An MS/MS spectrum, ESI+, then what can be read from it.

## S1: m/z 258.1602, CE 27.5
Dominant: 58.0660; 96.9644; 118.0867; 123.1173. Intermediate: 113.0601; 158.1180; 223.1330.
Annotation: By mass alone: 123.1173 C9H15+. The spectrum may be mixed. Retention time: 0.9 min.

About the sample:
Organism or sample type: Homo sapiens
MS platform: Thermo Q Exactive Orbitrap
Sample: clinical group: healthy; material: adipose tissue; extract: acetonitrile phase (polar lipids); extraction phase: ACN; chromatography: Reversed phase; Thermo Accucore C18 (150 x 2.1mm,2.6um); sample source: Gluteal WAT
Data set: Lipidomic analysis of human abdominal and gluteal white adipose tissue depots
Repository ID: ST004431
